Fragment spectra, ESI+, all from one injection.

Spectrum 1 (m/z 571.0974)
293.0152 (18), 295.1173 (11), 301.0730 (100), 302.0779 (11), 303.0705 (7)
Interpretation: Formula candidates: C25H25NaO12P+, score 0.24. Retention time: 186 s.

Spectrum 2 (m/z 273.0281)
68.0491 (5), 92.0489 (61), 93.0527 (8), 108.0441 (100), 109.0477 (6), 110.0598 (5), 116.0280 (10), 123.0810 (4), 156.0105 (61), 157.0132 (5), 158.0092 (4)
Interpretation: Low-mass fragments fit 92.0489 C6H6N+. Formula candidates: C8H9N4O5S+, score 0.38. Retention time: 193 s.

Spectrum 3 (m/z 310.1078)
182.0609 (8, C12H8NO+), 210.0555 (23, C13H8NO2+), 210.0919 (12, C14H12NO+), 238.0866 (100, C15H12NO2+ (loss of C3H4O2)), 239.0895 (17), 282.0764 (23, C16H12NO4+ (loss of C2H4)), 283.0800 (5), 310.1076 (34, precursor)
Interpretation: Best ion formula, uncertain: C18H16NO4+. (p = 0.58). Retention time: 201 s.

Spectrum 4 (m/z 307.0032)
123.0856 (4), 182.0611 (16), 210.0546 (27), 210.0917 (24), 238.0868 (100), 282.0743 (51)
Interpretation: The ion is C10H9ClN4NaO2S+. This ion alone may not settle the call. Some main peaks are unassigned, so the spectrum may be mixed. Retention time: 210 s.

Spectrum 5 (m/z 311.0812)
92.0498 (17, C6H6N+ (piece *c1ccc(N)cc1)), 108.0443 (36, C6H6NO+), 154.0611 (10, C6H8N3O2+ (piece *Nc1cc(OC)nc(OC)n1)), 155.0688 (7), 156.0114 (36, C6H6NO2S+ (piece *S(=O)(=O)c1ccc(N)cc1)), 156.0768 (100, C6H10N3O2+ (piece *Nc1cc(OC)nc(OC)n1)), 157.0796 (7), 173.0584 (8), 218.0229 (9, C6H8N3O4S+ (piece *S(=O)(=O)Nc1cc(OC)nc(OC)n1)), 230.0805 (4), 245.1035 (12, C12H13N4O2+ (loss of H2O2S)), 311.0808 (18, precursor)
Interpretation: Likely Sulfadimethoxine, COc1cc(NS(=O)(=O)c2ccc(N)cc2)nc(OC)n1 (C12H14N4O4S, [M+H]+). Likely class: Benzene and substituted derivatives. (p = 0.79). Retention time: 261 s.
Possible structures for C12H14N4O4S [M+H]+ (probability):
0.79 Sulfadimethoxine, COc1cc(NS(=O)(=O)c2ccc(N)cc2)nc(OC)n1
0.09 sulphamoprine, COc1cc(OC)nc(NS(=O)(=O)c2ccc(N)cc2)n1
0.05 Sulfadoxine, COc1ncnc(NS(=O)(=O)c2ccc(N)cc2)c1OC
0.07 none of these

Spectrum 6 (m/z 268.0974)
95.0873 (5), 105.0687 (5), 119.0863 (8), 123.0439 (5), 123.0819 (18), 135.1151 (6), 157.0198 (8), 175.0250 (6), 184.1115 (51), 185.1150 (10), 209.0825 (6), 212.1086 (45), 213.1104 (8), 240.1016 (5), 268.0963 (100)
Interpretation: Best ion formula, uncertain: C16H14NO3+. A better scan would help confirm this. Retention time: 340 s.

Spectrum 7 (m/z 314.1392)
184.1125 (4, C13H14N+), 212.1073 (10, C14H14NO+), 268.0974 (100, C16H14NO3+ (loss of C2H6O)), 269.1008 (16)
Interpretation: Likely Coumarin 314, CCOC(=O)c1cc2cc3c4c(c2oc1=O)CCCN4CCC3 (C18H19NO4, [M+H]+). (p = 0.89). Retention time: 364 s.
Possible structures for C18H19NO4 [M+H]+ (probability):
0.89 Coumarin 314, CCOC(=O)c1cc2cc3c4c(c2oc1=O)CCCN4CCC3
0.11 none of these

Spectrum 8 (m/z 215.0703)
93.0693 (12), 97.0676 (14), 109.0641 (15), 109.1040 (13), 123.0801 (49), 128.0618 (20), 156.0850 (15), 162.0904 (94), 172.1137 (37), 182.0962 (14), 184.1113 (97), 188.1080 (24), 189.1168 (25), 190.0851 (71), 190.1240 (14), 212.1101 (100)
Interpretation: Probably not a sample metabolite as such: calcium adduct ion, CaC8H14N3Na+. (p = 0.51). Retention time: 366 s.

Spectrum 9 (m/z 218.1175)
111.0455 (5), 123.0822 (5), 132.0800 (7, C9H10N+ (loss of C4H6O2)), 133.0530 (8), 134.0559 (4), 140.9967 (4), 144.0788 (5), 147.0689 (7), 162.0916 (82, C10H12NO+ (loss of C3H4O)), 163.0944 (10), 171.1069 (7), 172.1131 (15, C12H14N+ (loss of CH2O2)), 176.1082 (9), 184.1127 (27), 188.1085 (16), 189.1149 (18, C12H15NO+•), 190.0862 (40, C11H12NO2+ (loss of C2H4)), 190.1239 (19, C12H16NO+ (loss of CO)), 191.0896 (4), 191.1248 (5), 212.1070 (32), 213.1084 (7), 216.1018 (5), 218.1173 (100, precursor)
Interpretation: Tentatively O=Cc1cc2c3c(c1O)CCCN3CCC2 (C13H15NO2, [M+H]+). (p = 0.55). Retention time: 366 s.
Possible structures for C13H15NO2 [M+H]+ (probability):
0.55 O=Cc1cc2c3c(c1O)CCCN3CCC2
0.05 O=CC1(O)CCN2CCCc3cccc1c32
0.04 O=CC1CCN2CCCc3c(O)ccc1c32
0.36 none of these

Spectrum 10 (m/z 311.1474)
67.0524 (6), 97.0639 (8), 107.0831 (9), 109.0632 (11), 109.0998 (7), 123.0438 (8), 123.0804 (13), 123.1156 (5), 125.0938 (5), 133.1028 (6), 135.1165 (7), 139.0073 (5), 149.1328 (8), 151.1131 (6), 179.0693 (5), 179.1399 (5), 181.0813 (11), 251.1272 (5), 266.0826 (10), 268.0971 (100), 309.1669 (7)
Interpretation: Best ion formula, uncertain: C14H24NaO6+. The call may need more than this one scan. Some main peaks are unassigned, so the spectrum may be mixed. Retention time: 374 s.

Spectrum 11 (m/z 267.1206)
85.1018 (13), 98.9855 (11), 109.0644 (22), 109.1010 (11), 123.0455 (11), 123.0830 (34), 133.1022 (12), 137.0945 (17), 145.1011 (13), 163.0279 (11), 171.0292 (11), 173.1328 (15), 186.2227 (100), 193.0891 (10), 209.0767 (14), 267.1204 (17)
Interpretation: Best ion formula, uncertain: C12H20NaO5+. The call may need more than this one scan. Some main peaks are unassigned, so the spectrum may be mixed. Retention time: 409 s.

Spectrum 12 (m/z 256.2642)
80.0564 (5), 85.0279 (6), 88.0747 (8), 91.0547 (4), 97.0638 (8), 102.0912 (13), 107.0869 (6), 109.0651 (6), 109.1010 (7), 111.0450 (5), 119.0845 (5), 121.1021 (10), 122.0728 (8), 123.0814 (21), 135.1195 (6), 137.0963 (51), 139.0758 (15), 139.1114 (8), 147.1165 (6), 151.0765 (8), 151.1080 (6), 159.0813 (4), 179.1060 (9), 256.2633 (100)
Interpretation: The ion is C16H34NO+. Retention time: 496 s.

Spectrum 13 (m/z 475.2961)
95.0862 (10, C7H11+), 99.0455 (8), 111.0463 (10), 111.0813 (10, C7H11O+), 115.0766 (9), 123.0410 (25), 123.0814 (13), 124.0843 (10), 133.1010 (7, C10H13+), 137.0602 (9), 137.0960 (12), 147.1166 (7, C11H15+), 159.1184 (10), 179.1060 (9), 181.0844 (15), 193.0850 (12), 195.1027 (6), 197.0787 (16), 207.0994 (9), 209.0802 (11), 211.0914 (11), 223.0935 (8), 235.1342 (6), 251.0476 (89), 251.1237 (8), 252.0504 (12), 255.1218 (14), 277.1475 (6), 307.1102 (99, C16H20O4P+), 308.1133 (26), 329.1642 (8), 363.1734 (100, C20H28O4P+), 364.1752 (22), 419.2372 (9, C24H36O4P+ (loss of C4H8)), 419.3168 (8), 473.3260 (12)
Interpretation: Best ion formula, uncertain: C28H44O4P+. A better scan would help confirm this. (p = 0.86). Retention time: 502 s.
Possible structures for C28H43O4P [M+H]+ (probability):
0.18 CC(C)(C)CC(C)(C)c1ccc(OP(=O)(O)Oc2ccc(C(C)(C)CC(C)(C)C)cc2)cc1
0.16 bis(4-tert-butylphenyl) 2-ethylhexyl phosphate, CCCCC(CC)COP(=O)(Oc1ccc(C(C)(C)C)cc1)Oc1ccc(C(C)(C)C)cc1
0.06 bis(2,4-ditert-butylphenyl) hydrogen phosphate, CC(C)(C)c1ccc(OP(=O)(O)Oc2ccc(C(C)(C)C)cc2C(C)(C)C)c(C(C)(C)C)c1
0.03 bis(4-octylphenyl) hydrogen phosphate, CCCCCCCCc1ccc(OP(=O)(O)Oc2ccc(CCCCCCCC)cc2)cc1
0.03 CC(C)(C)CC(C)(C)c1ccccc1OP(=O)(O)Oc1ccccc1C(C)(C)CC(C)(C)C
0.54 none of these

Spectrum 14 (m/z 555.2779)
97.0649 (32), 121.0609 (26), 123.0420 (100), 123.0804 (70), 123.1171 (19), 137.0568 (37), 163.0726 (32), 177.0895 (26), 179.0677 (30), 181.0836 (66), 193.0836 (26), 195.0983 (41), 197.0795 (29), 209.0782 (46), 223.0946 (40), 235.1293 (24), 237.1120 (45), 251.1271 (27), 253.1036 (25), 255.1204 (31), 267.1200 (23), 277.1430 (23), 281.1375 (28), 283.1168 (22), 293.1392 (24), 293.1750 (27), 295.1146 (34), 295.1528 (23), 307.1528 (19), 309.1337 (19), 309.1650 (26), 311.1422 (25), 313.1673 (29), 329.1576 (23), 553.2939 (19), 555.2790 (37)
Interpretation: Low-mass fragments fit 123.1171 C9H15+. Retention time: 576 s.

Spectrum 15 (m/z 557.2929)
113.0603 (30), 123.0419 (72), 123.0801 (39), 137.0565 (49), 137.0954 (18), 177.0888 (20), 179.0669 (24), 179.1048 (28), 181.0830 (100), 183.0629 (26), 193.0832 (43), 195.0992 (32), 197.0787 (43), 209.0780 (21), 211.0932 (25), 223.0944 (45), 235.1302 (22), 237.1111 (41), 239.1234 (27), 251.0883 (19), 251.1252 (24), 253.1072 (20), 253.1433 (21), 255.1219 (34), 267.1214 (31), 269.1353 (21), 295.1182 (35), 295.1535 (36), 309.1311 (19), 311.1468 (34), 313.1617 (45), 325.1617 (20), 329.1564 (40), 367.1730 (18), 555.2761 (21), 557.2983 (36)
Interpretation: Low-mass fragments fit 113.0603 C6H9O2+. Retention time: 578 s.

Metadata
MS platform: maXis
Run details: extract: ethanol; method: C18 RP-UHPLC, positive polarity, Bruker maXis Impact; material: standard mix; run type: standard
Dataset: CIAO C18-LC-MS/MS Positive Polarity
